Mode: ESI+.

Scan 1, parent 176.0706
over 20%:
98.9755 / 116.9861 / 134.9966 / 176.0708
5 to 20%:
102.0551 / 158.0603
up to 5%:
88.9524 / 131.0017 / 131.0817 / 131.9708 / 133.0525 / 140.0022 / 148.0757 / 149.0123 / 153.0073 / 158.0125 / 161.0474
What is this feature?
Best ion formula, uncertain: C10H10NO2+. Much of the strong signal is not assigned to this ion.

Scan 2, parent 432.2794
over 20%:
89.0596 [C4H9O2+ (*CCOCCO)] / 133.0857 [C6H13O3+ (*CCOCCOCCO)] / 167.0853 [C13H11+] / 177.1118 [C8H17O4+ (*CCOCCOCCOCCO)]
5 to 20%:
104.9922 / 186.9950 / 256.1692 / 415.2533 [C18H39O10+ (loss of NH3)]
up to 5%:
175.0963 / 371.2278
What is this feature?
Likely Nonaethylene glycol, OCCOCCOCCOCCOCCOCCOCCOCCOCCO (C18H38O10, [M+NH4]+). Class: Organooxygen compounds. Confidence 0.82.
Ranked candidates for C18H38O10 [M+NH4]+: Nonaethylene glycol, OCCOCCOCCOCCOCCOCCOCCOCCOCCO 0.82 | none of these 0.18

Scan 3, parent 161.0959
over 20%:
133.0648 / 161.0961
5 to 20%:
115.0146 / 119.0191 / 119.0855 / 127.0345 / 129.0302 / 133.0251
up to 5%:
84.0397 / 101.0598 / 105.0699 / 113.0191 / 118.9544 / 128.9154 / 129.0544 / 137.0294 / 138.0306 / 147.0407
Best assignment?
Best ion formula, uncertain: C11H13O+.

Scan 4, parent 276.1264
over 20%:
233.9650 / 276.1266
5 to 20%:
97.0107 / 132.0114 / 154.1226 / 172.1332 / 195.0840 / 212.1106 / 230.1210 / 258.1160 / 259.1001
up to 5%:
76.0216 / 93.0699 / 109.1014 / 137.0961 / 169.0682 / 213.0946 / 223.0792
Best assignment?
C12H22NO4S+; most likely C12H21NO4S as [M+H]+. No structure assigned.

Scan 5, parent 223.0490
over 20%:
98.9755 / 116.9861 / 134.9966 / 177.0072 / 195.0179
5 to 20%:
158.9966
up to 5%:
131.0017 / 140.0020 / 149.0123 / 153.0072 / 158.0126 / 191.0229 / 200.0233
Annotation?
Probably not a sample metabolite as such: calcium adduct ion, CaC6H15O6+. Confidence 0.97.

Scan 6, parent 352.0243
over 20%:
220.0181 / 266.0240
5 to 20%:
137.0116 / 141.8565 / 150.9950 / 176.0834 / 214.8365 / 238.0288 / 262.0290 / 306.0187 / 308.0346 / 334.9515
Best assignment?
Neutral losses: CO2 to 308.0346, CH2O2 to 306.0187, C3H2O3 to 266.0240. Ranked ion formulas (unconfirmed): C13H12N3O5P2+ (score 0.17, explains 83%). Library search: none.

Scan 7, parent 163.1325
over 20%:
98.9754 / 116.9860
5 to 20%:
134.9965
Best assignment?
Best ion formula, uncertain: C8H19O3+. Much of the strong signal is not assigned to this ion.

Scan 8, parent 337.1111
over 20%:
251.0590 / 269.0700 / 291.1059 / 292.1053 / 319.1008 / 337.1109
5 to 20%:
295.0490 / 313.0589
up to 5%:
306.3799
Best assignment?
Neutral losses: H2O to 319.1008, CH2O2 to 291.1059. Ranked ion formulas (unconfirmed): C19H18N2O2P+ (score 0.17, explains 47%). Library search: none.

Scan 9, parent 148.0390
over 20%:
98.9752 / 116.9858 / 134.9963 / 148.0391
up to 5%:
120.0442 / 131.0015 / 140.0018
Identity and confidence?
Best ion formula, uncertain: C8H6NO2+. Much of the strong signal is not assigned to this ion.

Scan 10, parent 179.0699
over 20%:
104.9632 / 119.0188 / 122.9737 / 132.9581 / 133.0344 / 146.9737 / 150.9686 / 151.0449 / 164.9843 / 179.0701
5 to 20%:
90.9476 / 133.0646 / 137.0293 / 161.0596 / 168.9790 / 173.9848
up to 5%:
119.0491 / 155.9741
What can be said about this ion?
Best ion formula, uncertain: C10H11O3+. The call may need more than this one scan. Much of the strong signal is not assigned to this ion.

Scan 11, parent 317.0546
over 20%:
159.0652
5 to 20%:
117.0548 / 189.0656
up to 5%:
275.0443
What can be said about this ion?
Small ions: 117.0548 C5H9O3+. No formula scored well. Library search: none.

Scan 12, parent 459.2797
over 20%:
89.0598 [C4H9O2+] / 133.0858 [C6H13O3+]
5 to 20%:
95.9112 / 96.0382 / 102.9620 / 136.0985 / 139.1205 / 162.0343 / 177.1122 [C8H17O4+] / 204.1430 / 205.8287 / 255.9350 / 453.3124
Which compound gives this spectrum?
Best ion formula, uncertain: C20H43O11+. This ion alone may not settle the call. Confidence 0.70.

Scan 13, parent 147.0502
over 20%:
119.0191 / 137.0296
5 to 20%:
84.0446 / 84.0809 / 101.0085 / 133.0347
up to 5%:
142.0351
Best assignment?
Neutral losses: C2H4 to 119.0191. No formula scored well. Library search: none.

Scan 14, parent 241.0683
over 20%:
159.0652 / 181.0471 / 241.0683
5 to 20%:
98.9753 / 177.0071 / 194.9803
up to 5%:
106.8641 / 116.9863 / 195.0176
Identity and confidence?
Neutral losses: C2H4O2 to 181.0471. Ranked ion formulas (unconfirmed): C9H14NaO6+ (score 0.14, explains 48%). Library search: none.

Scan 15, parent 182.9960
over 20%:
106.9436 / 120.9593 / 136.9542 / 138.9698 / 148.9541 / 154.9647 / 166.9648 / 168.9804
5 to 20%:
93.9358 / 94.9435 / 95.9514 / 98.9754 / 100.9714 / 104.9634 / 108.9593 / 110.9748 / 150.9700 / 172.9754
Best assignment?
Likely inorganic or metal-containing ion. Confidence 0.80.

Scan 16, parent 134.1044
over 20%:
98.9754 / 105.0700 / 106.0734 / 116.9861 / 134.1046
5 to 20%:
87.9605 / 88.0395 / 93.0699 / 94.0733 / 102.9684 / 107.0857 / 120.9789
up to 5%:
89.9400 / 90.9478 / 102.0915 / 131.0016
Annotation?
Neutral losses: C2H4 to 106.0734. No formula scored well. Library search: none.

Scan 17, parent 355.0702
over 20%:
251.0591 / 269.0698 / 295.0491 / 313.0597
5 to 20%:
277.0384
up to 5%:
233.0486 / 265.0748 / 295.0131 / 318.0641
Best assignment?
Neutral losses: C2H2O to 313.0597, C2H4O2 to 295.0491, C3H2O3 to 269.0698. No formula scored well. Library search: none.

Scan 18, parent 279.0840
over 20%:
261.0735 [C12H14NaO5+ (loss of H2O)] / 279.0840 [C12H16NaO6+ (precursor)]
5 to 20%:
177.0070
up to 5%:
149.0236 / 158.9965 / 195.0185 / 201.0666
Which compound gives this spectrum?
Best ion formula, uncertain: C12H16NaO6+. Confidence 0.76.

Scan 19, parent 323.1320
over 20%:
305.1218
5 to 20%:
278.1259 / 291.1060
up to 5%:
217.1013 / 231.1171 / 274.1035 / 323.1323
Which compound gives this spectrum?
Neutral losses: H2O to 305.1218, CH4O to 291.1060. No formula scored well. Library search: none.

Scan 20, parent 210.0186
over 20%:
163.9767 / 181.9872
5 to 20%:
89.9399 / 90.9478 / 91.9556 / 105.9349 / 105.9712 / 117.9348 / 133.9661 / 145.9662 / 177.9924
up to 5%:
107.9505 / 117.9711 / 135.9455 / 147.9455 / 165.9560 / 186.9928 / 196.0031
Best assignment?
Likely inorganic or metal-containing ion. Confidence 0.80.

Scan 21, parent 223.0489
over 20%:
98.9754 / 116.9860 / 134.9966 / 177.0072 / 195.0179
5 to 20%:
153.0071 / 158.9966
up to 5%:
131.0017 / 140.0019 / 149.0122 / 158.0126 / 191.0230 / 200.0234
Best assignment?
Probably not a sample metabolite as such: calcium adduct ion, CaC6H15O6+. Confidence 0.97.

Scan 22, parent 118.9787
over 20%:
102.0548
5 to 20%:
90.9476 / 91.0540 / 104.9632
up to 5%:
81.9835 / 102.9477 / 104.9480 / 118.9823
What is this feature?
Neutral losses: C2H4 to 90.9476. No formula scored well. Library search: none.

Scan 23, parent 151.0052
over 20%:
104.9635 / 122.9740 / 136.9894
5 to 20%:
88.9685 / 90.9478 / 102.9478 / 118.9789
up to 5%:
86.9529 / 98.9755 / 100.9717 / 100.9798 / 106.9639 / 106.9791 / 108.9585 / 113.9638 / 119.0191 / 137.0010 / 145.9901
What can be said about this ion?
Likely inorganic or metal-containing ion. Confidence 0.80.

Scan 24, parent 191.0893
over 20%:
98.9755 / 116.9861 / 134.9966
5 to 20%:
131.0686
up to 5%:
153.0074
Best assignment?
Best ion formula, uncertain: C11H12NO2+. The selected precursor is its M+1 isotope peak.

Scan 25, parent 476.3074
over 20%:
89.0598 [C4H9O2+ (*CCOCCO)]
5 to 20%:
235.8008 / 292.2622 / 292.8293 / 365.4404 / 415.6786
Best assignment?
Likely decaethylene glycol, OCCOCCOCCOCCOCCOCCOCCOCCOCCOCCO (C20H42O11, [M+NH4]+). Confidence 0.73.
Ranked candidates for C20H42O11 [M+NH4]+: decaethylene glycol, OCCOCCOCCOCCOCCOCCOCCOCCOCCOCCO 0.73 | none of these 0.27
